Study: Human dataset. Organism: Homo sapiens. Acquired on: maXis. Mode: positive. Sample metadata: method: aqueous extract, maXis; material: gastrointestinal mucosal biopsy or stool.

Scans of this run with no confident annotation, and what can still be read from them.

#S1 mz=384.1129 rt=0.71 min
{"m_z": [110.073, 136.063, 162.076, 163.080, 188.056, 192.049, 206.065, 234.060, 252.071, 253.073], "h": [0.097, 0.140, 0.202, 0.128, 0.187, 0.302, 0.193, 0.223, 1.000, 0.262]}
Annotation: Likely S-N6-succinyladenosine, O=C(O)CC(Nc1ncnc2c1ncn2C1OC(CO)C(O)C1O)C(=O)O (C14H17N5O8, [M+H]+). Estimated probability 0.78.
Structure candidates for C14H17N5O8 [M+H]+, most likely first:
S-N6-succinyladenosine, O=C(O)CC(Nc1ncnc2c1ncn2C1OC(CO)C(O)C1O)C(=O)O (78%)
not listed (22%)
Peaks:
252.071 C9H10N5O4+ (*n1cnc2c(NC(CC(=O)O)C(=O)O)ncnc21)
163.080 C4H11N4O3+

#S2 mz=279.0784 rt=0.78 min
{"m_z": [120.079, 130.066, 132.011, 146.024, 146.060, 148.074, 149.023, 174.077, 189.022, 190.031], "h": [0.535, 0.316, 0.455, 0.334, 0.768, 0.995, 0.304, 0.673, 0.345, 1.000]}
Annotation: Tentatively O=C(O)C1CSC(Cc2c[nH]c3ccc(O)cc23)N1 (C13H14N2O3S, [M+H]+). Likely class: Carboxylic acids and derivatives. Estimated probability 0.70.
Structure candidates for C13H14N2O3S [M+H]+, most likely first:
O=C(O)C1CSC(Cc2c[nH]c3ccc(O)cc23)N1 (70%)
not listed (30%)
Peaks:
190.031 C10H8NOS+ (loss of C3H7NO2)
149.023 C8H5O3+ (loss of C5H10N2S)
148.074 C9H10NO+ (loss of C4H5NO2S)
146.060 C9H8NO+ (loss of C4H7NO2S)
132.011 C4H6NO2S+ (loss of C9H9NO)
130.066 C9H8N+ (loss of C4H7NO3S)

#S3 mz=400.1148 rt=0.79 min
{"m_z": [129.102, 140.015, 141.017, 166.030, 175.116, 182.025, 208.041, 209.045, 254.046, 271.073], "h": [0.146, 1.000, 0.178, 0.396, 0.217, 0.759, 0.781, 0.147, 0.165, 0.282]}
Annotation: Neutral losses: C5H7NO3 to 271.073.

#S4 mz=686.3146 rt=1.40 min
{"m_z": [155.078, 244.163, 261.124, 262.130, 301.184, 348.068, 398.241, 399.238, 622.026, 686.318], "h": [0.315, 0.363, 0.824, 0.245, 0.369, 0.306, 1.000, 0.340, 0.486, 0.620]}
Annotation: Unknown.

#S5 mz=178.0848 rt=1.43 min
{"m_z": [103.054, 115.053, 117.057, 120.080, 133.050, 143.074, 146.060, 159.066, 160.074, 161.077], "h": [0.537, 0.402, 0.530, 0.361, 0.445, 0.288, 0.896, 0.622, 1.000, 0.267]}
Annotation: Likely 5-Hydroxytryptophol, OCCc1c[nH]c2ccc(O)cc12 (C10H11NO2, [M+H]+). Estimated probability 0.81.
Structure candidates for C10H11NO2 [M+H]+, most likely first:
5-Hydroxytryptophol, OCCc1c[nH]c2ccc(O)cc12 (81%)
not listed (19%)
Peaks:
160.074 C10H10NO+ (loss of H2O)
146.060 C9H8NO+ (loss of CH4O)
115.053 C9H7+ (loss of CH5NO2)
103.054 C8H7+ (loss of C2H5NO2)

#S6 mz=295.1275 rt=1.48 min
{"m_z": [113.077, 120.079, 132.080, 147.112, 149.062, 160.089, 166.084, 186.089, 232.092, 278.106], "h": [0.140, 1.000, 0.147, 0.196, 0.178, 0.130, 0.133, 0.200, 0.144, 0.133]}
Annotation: Neutral losses: C5H7NO3 to 166.084.

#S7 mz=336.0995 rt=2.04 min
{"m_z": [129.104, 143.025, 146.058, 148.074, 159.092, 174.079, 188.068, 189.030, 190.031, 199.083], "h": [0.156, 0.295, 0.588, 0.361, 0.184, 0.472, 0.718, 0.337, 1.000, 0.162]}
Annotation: Formula candidates: C15H18N3O4S+ 0.59. The first would be C15H17N3O4S as [M+H]+. If C15H18N3O4S+: peaks explained: 190.031 C10H8NOS+, 188.068 C11H10NO2+, 159.092 C10H11N2+, 148.074 C9H10NO+, 146.058 C9H8NO+.

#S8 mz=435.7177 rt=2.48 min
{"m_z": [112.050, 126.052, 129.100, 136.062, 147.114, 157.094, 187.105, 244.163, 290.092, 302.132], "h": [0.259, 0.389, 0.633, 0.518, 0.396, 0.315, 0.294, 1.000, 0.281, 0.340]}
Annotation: Unknown.

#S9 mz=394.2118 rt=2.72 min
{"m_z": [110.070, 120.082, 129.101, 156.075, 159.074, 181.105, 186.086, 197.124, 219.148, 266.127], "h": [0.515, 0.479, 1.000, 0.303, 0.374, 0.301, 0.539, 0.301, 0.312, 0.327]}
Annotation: Unassigned.

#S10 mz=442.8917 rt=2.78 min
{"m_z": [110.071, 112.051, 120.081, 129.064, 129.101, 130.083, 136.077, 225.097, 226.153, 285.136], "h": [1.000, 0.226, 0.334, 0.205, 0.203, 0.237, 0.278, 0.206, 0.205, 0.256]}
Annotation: No confident match or formula.

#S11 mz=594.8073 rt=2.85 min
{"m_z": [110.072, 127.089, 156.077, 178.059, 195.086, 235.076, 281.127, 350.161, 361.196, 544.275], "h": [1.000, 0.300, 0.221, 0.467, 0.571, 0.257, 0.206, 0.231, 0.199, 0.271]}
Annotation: No confident match or formula.

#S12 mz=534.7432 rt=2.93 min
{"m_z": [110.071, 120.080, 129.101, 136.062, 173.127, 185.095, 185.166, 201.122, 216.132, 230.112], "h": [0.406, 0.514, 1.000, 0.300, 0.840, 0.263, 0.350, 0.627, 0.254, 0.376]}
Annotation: No annotation.

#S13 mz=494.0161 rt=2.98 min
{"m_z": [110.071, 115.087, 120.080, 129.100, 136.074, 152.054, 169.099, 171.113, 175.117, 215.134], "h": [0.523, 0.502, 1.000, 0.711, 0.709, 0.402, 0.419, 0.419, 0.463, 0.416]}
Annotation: Fragments with one fitting formula: 115.087 C5H11N2O+.

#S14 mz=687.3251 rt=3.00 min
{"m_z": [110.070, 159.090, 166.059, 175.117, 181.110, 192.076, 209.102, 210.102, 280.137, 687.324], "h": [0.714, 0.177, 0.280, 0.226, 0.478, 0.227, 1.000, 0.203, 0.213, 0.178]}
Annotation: Not annotated.

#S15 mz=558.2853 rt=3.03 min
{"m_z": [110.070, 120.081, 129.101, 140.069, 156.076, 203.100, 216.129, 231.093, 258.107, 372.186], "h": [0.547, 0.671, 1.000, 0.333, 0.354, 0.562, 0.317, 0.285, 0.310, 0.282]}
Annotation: No annotation.

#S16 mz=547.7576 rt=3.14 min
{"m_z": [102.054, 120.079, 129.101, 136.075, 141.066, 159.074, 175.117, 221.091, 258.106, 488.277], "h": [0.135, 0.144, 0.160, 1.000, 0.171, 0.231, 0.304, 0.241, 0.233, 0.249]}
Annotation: Fragments with one fitting formula: 102.054 C4H8NO2+.

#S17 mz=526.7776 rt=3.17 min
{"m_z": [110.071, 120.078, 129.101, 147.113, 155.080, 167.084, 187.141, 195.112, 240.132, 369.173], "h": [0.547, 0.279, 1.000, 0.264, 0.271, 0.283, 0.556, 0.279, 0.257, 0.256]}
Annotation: Unassigned.

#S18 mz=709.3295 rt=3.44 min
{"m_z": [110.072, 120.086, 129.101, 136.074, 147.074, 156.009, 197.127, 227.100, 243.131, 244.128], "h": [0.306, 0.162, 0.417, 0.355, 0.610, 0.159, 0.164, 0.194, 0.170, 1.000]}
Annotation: Fragments with one fitting formula: 147.074 C5H11N2O3+.

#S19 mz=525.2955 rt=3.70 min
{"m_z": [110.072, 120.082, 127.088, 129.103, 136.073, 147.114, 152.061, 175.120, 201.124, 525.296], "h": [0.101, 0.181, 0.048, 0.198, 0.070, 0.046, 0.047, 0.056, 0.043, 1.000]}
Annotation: Unassigned.

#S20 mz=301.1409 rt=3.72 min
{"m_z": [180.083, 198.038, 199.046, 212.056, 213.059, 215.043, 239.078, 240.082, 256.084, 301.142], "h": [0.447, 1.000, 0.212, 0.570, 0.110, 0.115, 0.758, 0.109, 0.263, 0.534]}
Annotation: Neutral losses: C2H7N to 256.084.

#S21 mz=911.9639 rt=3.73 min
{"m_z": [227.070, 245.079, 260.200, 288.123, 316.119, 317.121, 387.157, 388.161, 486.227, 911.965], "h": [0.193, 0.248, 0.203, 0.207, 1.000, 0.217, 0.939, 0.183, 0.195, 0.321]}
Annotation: No annotation.

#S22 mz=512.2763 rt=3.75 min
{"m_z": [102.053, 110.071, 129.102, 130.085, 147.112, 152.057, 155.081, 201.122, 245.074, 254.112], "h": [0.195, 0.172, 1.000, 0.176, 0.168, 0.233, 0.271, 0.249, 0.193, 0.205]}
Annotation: Fragments with one fitting formula: 102.053 C4H8NO2+.

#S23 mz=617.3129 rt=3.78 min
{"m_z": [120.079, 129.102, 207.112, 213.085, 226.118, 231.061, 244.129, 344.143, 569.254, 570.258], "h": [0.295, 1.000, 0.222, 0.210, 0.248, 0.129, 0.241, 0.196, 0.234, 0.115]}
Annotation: No annotation.

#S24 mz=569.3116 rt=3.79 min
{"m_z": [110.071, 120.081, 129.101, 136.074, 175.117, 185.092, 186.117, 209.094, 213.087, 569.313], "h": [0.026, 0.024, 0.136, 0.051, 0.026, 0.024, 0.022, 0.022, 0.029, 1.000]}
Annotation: No confident match or formula.

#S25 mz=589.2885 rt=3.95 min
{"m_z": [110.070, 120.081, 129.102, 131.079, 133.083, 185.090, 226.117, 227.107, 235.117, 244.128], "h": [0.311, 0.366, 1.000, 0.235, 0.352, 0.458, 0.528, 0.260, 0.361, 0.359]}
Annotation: Fragments with one fitting formula: 131.079 C5H11N2O2+.

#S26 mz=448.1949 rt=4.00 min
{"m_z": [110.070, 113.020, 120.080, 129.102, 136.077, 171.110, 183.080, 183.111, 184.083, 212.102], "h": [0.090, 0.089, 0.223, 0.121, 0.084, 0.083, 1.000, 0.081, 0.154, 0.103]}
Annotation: Tentative composition C23H30NO8+. A better scan would help confirm this. Estimated probability 0.77.
Peaks:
183.080 C13H11O+
136.077 C8H10NO+

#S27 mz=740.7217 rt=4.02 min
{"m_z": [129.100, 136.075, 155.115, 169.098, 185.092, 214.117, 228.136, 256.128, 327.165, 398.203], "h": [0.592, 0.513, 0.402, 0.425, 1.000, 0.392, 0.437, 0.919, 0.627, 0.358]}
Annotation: Unknown.

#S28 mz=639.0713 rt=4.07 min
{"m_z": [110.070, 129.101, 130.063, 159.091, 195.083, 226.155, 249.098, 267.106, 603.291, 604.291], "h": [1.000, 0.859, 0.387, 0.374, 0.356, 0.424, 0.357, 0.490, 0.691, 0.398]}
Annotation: Not annotated.

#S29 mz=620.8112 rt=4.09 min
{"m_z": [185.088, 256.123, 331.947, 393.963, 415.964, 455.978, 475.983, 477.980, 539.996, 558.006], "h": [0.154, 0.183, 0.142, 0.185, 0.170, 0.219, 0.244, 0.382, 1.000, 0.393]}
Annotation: Reads as inorganic or metal-containing ion. Estimated probability 0.80.

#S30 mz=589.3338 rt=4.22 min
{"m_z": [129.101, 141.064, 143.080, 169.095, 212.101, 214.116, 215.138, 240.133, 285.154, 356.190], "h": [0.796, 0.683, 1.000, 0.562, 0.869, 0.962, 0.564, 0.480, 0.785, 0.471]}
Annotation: Not annotated.

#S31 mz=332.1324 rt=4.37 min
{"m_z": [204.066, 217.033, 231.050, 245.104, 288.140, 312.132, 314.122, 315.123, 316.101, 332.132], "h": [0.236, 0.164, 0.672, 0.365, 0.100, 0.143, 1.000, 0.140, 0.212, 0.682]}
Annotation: Neutral losses: H2O to 314.122.

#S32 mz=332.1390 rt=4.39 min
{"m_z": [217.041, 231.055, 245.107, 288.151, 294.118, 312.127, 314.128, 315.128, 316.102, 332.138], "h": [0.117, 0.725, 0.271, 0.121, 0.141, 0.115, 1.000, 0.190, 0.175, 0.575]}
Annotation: Ion C17H19FN3O3+, likely [M+H]+ of C17H18FN3O3; structure open. Likely class: Quinolines and derivatives. Estimated probability 0.89.
Peaks:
332.138 precursor
314.128 C17H17FN3O2+ (loss of H2O)
288.151 C16H19FN3O+ (loss of CO2)
231.055 C12H8FN2O2+ (loss of C5H11NO)
217.041 C11H6FN2O2+ (loss of C6H13NO)

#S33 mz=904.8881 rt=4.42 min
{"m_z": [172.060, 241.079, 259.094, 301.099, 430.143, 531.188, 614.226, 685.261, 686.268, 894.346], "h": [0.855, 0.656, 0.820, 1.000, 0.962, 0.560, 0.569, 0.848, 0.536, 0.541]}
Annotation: No annotation.

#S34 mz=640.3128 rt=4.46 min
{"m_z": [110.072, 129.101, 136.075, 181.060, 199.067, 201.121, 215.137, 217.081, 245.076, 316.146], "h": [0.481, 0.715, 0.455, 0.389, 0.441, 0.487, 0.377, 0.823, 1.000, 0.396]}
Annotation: Unassigned.
